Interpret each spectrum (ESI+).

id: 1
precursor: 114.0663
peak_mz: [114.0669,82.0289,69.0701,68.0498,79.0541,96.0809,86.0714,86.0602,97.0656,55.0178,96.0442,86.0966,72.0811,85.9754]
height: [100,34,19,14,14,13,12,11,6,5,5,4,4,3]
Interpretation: Ion formula C4H8N3O+; adduct and structure open. The spectrum may be mixed. Retention 9.9 min. Energy setting: 32.

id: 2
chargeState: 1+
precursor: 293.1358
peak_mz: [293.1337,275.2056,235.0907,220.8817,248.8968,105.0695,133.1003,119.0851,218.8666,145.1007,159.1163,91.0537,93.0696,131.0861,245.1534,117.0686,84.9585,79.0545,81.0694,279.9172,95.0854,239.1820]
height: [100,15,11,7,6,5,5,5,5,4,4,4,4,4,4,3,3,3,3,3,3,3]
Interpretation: By mass alone: 131.0861 C10H11+, 119.0851 C9H11+, 105.0695 C8H9+, 95.0854 C7H11+, 93.0696 C7H9+, 79.0545 C6H7+. Formula: undetermined. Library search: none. Retention 10.0 min. Energy setting: 32.

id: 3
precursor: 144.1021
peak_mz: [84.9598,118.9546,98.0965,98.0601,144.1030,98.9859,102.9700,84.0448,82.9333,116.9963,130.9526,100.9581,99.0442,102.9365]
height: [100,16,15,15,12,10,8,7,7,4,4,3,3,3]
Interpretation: Ion formula C7H14NO2+; adduct and structure open. Much of the strong signal is not assigned to this ion. The spectrum may be mixed. Retention 9.9 min. Energy setting: 32.

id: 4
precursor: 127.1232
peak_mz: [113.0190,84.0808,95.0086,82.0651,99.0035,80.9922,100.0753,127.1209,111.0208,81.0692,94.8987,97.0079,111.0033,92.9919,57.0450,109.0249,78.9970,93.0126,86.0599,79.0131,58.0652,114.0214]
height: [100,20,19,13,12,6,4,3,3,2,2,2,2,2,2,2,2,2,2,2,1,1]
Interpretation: Tentative composition C7H15N2+. This spectrum alone may not be enough to confirm it. Much of the strong signal is not assigned to this ion. The spectrum may be mixed. Retention 9.9 min. Energy setting: 32.

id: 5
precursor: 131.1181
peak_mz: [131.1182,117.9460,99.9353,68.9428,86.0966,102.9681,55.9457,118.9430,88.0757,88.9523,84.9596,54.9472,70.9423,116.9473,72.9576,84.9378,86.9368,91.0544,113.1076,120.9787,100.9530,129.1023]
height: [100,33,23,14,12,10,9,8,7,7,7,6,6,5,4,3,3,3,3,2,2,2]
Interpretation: Reads as inorganic or metal-containing ion. The spectrum may be mixed. Retention 9.9 min. Energy setting: 32.

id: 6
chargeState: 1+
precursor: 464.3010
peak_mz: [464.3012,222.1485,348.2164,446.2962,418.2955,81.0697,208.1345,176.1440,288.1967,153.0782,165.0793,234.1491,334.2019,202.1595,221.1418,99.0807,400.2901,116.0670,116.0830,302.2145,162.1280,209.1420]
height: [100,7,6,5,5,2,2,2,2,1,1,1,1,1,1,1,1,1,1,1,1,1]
annotation: ["C26H42NO6+ precursor","C13H20NO2+","C20H30NO4+",null,"C25H40NO4+","C6H9+",null,"C12H18N+","C18H26NO2+","C8H11NO2+•","C9H11NO2+•","C14H20NO2+","C19H28NO4+","C14H20N+","C13H19NO2+•","C6H11O+",null,null,null,null,"C11H16N+","C12H19NO2+•"]
Interpretation: C26H42NO6+; most likely C26H41NO6 as [M+H]+. No structure assigned. Retention 10.0 min. Energy setting: 32.

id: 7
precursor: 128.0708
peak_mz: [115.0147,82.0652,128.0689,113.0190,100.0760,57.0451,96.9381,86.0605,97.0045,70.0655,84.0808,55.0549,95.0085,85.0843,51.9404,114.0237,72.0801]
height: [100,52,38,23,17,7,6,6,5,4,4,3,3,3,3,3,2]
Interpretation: Ion formula C6H10NO2+; adduct and structure open. Retention 9.9 min. Energy setting: 32.

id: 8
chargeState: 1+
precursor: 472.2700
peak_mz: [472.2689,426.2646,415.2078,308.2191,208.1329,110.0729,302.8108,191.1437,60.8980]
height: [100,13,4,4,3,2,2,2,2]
annotation: ["C27H38NO6+ precursor","C26H36NO4+",null,null,"C12H18NO2+",null,null,"C13H19O+",null]
Interpretation: Tentative composition C27H38NO6+. Retention 9.9 min. Energy setting: 32.
Ranked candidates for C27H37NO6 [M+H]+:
- 0.25 CCCCCCc1c(C)c2ccc(OCC(=O)NCC3CCC(C(=O)O)CC3)c(C)c2oc1=O
- 0.75 none of these

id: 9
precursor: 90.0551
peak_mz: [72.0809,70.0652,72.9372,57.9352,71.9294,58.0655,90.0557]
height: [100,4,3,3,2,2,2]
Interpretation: Tentative composition C3H8NO2+. Much of the strong signal is not assigned to this ion. The spectrum may be mixed. Retention 9.9 min. Energy setting: 32.

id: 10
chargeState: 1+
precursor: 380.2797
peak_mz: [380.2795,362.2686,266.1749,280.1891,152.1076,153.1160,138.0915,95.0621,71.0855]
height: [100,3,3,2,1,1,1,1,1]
annotation: ["C22H38NO4+ precursor","C22H36NO3+","C15H24NO3+",null,"C9H14NO+",null,"C8H12NO+",null,"C5H11+"]
Interpretation: Tentative composition C22H38NO4+. Retention 9.9 min. Energy setting: 32.
Ranked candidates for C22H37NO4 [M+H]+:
- 0.19 CN=C(CC(C)C)C1=C(O)C(O)(C(=O)CCC(C)C)C(CCC(C)C)C1=O
- 0.81 none of these

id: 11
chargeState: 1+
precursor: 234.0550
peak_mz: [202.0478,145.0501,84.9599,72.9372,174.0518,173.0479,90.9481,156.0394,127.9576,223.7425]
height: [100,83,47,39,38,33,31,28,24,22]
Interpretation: Likely iron adduct ion: FeC8H18O4+. This scan alone may not settle the call. The spectrum may be mixed. Retention 9.9 min. Energy setting: 32.

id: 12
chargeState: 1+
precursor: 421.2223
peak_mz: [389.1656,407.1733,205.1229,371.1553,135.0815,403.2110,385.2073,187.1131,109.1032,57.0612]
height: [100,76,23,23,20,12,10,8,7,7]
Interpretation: Tentative composition C23H33O7+. This scan alone may not settle the call. Much of the strong signal is not assigned to this ion. Retention 9.9 min. Energy setting: 32.

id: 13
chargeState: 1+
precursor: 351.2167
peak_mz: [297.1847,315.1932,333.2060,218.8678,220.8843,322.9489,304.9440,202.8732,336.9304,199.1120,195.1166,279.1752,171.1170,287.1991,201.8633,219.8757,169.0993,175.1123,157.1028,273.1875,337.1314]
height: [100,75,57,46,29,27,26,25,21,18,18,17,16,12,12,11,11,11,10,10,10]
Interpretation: C20H31O5+; most likely C20H30O5 as [M+H]+. No structure assigned. Retention 10.0 min. Energy setting: 32.

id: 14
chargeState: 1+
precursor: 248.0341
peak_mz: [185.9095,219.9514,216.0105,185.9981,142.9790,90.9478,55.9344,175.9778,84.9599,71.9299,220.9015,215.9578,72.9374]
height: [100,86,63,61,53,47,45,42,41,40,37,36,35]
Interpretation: Reads as inorganic or metal-containing ion. Retention 9.9 min. Energy setting: 32.

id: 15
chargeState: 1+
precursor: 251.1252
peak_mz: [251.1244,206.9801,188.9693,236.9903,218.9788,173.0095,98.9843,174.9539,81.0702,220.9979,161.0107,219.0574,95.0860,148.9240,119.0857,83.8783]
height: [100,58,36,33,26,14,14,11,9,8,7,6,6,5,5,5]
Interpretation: By mass alone: 95.0860 C7H11+, 81.0702 C6H9+. Formula: undetermined. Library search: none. The spectrum may be mixed. Retention 9.9 min. Energy setting: 32.

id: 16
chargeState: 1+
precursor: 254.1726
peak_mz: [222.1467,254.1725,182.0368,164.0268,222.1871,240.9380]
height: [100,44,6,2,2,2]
annotation: ["C11H21NNaO2+","C12H25NNaO3+ precursor",null,null,null,null]
Interpretation: Tentative composition C12H25NNaO3+. This scan alone may not settle the call. Retention 9.9 min. Energy setting: 32.

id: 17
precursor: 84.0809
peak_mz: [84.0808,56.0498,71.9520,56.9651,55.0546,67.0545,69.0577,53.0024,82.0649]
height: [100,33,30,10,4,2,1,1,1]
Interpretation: Ion formula C5H10N+; adduct and structure open. This scan alone may not settle the call. The spectrum may be mixed. Retention 9.9 min. Energy setting: 32.

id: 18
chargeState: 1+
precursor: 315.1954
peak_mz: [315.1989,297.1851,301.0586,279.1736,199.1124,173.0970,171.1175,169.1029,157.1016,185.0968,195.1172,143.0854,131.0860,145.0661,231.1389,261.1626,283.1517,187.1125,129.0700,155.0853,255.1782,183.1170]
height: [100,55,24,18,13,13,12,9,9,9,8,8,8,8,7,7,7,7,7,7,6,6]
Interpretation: Neutral losses: H2O to 297.1851, 2 H2O to 279.1736. By mass alone: 171.1175 C13H15+, 157.1016 C12H13+, 155.0853 C12H11+, 143.0854 C11H11+, 131.0860 C10H11+, 129.0700 C10H9+. Formula: undetermined. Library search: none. Retention 10.0 min. Energy setting: 32.

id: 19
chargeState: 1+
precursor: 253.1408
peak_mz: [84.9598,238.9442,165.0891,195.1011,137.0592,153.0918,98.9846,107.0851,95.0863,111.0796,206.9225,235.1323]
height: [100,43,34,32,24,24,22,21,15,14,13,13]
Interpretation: Reads as inorganic or metal-containing ion. This scan alone may not settle the call. The spectrum may be mixed. Retention 9.9 min. Energy setting: 32.

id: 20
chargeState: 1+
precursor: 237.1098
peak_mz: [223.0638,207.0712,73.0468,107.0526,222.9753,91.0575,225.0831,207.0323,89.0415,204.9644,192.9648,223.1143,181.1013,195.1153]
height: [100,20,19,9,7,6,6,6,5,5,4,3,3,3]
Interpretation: Reads as siloxane background ion. The spectrum may be mixed. Retention 9.9 min. Energy setting: 32.

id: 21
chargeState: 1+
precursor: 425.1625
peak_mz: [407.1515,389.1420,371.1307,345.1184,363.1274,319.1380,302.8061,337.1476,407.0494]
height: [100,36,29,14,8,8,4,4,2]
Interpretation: Neutral losses: H2O to 407.1515, 2 H2O to 389.1420, 3 H2O to 371.1307. Formula candidates: C15H30NaO12+ (score 0.23, explains 90%). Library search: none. Retention 10.0 min. Energy setting: 32.

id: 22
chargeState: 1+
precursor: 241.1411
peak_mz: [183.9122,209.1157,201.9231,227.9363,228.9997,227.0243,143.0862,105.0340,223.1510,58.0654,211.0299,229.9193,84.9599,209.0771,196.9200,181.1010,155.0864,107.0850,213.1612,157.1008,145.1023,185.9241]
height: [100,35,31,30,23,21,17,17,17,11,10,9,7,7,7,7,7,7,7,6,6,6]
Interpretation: Reads as inorganic or metal-containing ion. This scan alone may not settle the call. The spectrum may be mixed. Retention 9.9 min. Energy setting: 32.

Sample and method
Species: Homo sapiens
Mass spectrometer: Thermo Q Exactive HF-X Orbitrap
Preparation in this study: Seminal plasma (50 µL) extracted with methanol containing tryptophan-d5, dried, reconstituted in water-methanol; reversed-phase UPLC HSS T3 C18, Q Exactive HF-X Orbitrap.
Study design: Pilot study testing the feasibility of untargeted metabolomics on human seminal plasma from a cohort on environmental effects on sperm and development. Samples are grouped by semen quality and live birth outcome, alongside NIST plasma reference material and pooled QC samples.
Birth outcome: Not-live birth
Clinical group: low semen quality
Material: seminal plasma
Sample: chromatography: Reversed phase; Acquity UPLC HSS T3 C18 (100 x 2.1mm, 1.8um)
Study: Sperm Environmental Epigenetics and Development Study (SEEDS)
